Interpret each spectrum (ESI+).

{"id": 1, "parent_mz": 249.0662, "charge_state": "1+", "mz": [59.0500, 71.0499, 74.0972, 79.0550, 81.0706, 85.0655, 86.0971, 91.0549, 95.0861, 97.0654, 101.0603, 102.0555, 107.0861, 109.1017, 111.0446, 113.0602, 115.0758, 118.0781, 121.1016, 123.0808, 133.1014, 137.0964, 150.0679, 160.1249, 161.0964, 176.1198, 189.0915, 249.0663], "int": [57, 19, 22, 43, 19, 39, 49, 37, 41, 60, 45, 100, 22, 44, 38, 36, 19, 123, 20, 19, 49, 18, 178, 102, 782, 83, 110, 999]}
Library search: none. No formula scored well. Low-mass fragments fit 133.1014 C10H13+, 102.0555 C4H8NO2+, 101.0603 C5H9O2+, 97.0654 C6H9O+, 95.0861 C7H11+. Observed at 2001 s.

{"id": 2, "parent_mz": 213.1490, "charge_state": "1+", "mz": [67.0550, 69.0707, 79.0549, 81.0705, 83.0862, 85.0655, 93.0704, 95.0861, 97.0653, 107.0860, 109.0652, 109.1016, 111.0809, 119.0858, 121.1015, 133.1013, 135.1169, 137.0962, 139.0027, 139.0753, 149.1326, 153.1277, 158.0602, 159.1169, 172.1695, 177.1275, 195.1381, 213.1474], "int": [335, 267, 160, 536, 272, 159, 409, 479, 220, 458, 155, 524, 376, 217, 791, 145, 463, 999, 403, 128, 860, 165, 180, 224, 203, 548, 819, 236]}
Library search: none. No formula scored well. Low-mass fragments fit 153.1277 C10H17O+, 149.1326 C11H17+, 137.0962 C9H13O+, 135.1169 C10H15+, 121.1015 C9H13+, 111.0809 C7H11O+, 109.1016 C8H13+, 109.0652 C7H9O+, 107.0860 C8H11+, 97.0653 C6H9O+, 95.0861 C7H11+, 93.0704 C7H9+. Observed at 2002 s.

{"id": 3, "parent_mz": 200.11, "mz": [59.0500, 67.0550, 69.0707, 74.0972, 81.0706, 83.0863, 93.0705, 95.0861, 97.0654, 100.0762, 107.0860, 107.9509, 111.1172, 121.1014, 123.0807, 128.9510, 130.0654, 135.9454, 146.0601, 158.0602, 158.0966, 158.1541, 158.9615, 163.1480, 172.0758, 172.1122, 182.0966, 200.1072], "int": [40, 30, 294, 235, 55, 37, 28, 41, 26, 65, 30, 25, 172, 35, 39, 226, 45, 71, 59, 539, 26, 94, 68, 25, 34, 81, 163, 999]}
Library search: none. No formula scored well. Low-mass fragments fit 123.0807 C8H11O+, 121.1014 C9H13+, 111.1172 C8H15+, 107.0860 C8H11+, 100.0762 C5H10NO+, 95.0861 C7H11+, 93.0705 C7H9+. Observed at 2003 s.

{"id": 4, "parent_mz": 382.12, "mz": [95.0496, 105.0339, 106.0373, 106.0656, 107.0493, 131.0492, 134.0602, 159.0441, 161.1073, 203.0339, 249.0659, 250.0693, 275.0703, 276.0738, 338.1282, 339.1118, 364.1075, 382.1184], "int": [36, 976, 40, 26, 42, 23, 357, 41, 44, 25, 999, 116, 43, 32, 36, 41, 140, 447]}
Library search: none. No formula scored well. Observed at 2004 s.

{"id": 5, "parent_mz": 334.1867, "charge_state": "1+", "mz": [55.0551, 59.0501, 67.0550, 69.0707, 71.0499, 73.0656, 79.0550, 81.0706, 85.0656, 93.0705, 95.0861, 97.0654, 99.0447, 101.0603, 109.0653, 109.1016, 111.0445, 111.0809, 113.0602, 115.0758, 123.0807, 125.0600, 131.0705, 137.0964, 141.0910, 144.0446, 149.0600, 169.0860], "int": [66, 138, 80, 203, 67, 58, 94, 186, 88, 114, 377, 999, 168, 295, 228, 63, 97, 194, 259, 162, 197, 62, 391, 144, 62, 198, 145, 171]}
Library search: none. No formula scored well. Low-mass fragments fit 141.0910 C8H13O2+, 137.0964 C9H13O+, 131.0705 C6H11O3+, 125.0600 C7H9O2+, 123.0807 C8H11O+, 115.0758 C6H11O2+, 113.0602 C6H9O2+, 111.0809 C7H11O+, 111.0445 C6H7O2+, 109.1016 C8H13+, 109.0653 C7H9O+, 101.0603 C5H9O2+, 99.0447 C5H7O2+, 97.0654 C6H9O+, 95.0861 C7H11+, 93.0705 C7H9+. Observed at 2005 s.

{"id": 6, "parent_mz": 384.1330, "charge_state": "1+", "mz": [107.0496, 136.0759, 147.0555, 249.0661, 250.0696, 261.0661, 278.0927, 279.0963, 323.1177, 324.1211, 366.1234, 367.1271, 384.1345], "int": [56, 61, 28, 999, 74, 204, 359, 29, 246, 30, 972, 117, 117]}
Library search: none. No formula scored well. Low-mass fragments fit 136.0759 C8H10NO+, 107.0496 C7H7O+. Observed at 2005 s.

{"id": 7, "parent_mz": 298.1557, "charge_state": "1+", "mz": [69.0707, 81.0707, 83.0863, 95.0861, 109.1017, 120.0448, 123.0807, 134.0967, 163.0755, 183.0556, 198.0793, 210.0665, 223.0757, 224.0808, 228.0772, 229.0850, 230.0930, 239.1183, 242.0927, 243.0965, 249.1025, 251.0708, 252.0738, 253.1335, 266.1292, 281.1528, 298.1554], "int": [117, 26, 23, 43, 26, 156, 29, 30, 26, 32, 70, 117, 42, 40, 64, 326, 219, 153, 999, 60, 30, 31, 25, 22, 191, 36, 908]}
Likely calcium adduct ion: CaC11H27N2O3Na+. Estimated probability 0.51. Observed at 2006 s.

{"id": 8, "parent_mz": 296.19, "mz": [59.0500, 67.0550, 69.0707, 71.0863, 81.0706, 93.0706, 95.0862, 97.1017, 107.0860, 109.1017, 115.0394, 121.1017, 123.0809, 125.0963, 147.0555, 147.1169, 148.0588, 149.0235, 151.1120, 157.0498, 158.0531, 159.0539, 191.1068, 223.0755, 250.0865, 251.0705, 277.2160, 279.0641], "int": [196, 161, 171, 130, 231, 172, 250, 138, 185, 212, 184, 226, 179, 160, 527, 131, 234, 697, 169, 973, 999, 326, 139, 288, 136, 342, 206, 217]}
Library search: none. No formula scored well. Low-mass fragments fit 147.1169 C11H15+, 121.1017 C9H13+, 109.1017 C8H13+, 107.0860 C8H11+, 97.1017 C7H13+, 95.0862 C7H11+. Observed at 2008 s.

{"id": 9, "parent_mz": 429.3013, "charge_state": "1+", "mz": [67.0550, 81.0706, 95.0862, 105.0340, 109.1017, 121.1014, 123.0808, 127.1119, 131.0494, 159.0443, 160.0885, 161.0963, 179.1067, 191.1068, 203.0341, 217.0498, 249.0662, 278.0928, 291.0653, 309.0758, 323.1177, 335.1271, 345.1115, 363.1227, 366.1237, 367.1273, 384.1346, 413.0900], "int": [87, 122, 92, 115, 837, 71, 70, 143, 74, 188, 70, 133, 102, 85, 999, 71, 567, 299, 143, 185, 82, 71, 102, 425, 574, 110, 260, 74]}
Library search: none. No formula scored well. Low-mass fragments fit 127.1119 C8H15O+, 123.0808 C8H11O+, 121.1014 C9H13+, 109.1017 C8H13+. Observed at 2008 s.

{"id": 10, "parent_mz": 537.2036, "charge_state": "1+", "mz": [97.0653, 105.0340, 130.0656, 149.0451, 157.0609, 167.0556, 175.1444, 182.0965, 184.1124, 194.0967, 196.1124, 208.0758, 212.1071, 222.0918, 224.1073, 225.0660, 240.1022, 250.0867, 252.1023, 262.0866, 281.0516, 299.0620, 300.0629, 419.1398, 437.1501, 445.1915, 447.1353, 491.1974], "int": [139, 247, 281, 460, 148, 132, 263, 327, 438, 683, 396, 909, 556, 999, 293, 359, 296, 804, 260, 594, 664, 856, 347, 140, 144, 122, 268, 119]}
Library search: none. No formula scored well. Low-mass fragments fit 157.0609 C6H9N2O3+, 149.0451 C5H9O5+, 130.0656 C9H8N+, 97.0653 C6H9O+. Often a marker: 130.0656 (indole methylene); isomers are possible. Observed at 2009 s.

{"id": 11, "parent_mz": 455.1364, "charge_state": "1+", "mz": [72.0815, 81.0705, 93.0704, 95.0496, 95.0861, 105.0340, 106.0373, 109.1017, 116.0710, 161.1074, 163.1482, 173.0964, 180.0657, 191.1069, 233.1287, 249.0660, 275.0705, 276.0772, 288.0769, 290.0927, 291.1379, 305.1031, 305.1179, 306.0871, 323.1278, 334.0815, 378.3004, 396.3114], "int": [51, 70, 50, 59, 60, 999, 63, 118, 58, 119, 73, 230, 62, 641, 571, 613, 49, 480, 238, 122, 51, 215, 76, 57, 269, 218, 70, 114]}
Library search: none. No formula scored well. Low-mass fragments fit 163.1482 C12H19+, 161.1074 C10H13N2+, 116.0710 C5H10NO2+, 109.1017 C8H13+, 95.0861 C7H11+, 95.0496 C6H7O+. Observed at 2010 s.

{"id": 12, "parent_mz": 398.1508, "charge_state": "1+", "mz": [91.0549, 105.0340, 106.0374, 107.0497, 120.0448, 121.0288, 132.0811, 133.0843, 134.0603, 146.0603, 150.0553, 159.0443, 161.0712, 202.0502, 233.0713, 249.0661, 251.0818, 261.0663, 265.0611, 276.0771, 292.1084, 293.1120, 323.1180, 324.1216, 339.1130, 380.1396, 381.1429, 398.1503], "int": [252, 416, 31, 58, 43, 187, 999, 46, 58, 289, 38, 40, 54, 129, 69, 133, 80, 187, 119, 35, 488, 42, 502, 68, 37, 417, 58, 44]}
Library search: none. No formula scored well. Low-mass fragments fit 132.0811 C9H10N+, 107.0497 C7H7O+, 91.0549 C7H7+. Often a marker: 91.0549 (benzyl or tropylium); isomers are possible. Observed at 2012 s.

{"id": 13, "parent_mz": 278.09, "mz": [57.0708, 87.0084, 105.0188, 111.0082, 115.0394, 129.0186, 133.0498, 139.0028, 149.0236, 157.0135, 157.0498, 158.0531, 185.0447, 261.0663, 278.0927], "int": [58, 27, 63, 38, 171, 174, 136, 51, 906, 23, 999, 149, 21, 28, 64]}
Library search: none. No formula scored well. Low-mass fragments fit 157.0498 C7H9O4+, 133.0498 C5H9O4+, 129.0186 C5H5O4+, 115.0394 C5H7O3+, 105.0188 C3H5O4+. Observed at 2013 s.

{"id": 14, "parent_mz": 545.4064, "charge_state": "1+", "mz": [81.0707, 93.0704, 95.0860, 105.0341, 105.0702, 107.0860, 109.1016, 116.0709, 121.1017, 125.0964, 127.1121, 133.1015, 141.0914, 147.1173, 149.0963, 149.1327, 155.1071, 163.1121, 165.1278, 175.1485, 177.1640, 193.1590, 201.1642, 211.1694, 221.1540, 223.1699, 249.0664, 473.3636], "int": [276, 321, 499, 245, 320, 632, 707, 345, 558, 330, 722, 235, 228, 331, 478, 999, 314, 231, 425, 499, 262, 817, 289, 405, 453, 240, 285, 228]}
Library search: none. No formula scored well. Low-mass fragments fit 165.1278 C11H17O+, 163.1121 C11H15O+, 155.1071 C9H15O2+, 149.1327 C11H17+, 149.0963 C10H13O+, 147.1173 C11H15+, 141.0914 C8H13O2+, 133.1015 C10H13+, 127.1121 C8H15O+, 125.0964 C8H13O+, 121.1017 C9H13+, 116.0709 C5H10NO2+, 109.1016 C8H13+, 107.0860 C8H11+, 105.0702 C8H9+, 95.0860 C7H11+, 93.0704 C7H9+. Observed at 2016 s.

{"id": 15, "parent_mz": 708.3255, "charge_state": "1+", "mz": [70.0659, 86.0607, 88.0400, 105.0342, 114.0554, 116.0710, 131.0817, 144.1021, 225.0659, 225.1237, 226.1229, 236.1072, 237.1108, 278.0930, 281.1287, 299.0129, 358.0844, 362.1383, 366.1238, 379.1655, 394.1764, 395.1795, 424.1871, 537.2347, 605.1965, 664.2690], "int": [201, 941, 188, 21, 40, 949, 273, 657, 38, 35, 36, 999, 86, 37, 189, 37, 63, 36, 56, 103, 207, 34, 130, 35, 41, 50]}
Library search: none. No formula scored well. Low-mass fragments fit 144.1021 C7H14NO2+, 131.0817 C5H11N2O2+, 116.0710 C5H10NO2+, 86.0607 C4H8NO+. Observed at 2017 s.

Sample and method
Species: Aspergillus terreus
MS platform: Q Exactive
Study: FAC-MS A terreus
Tags: FAC-MS
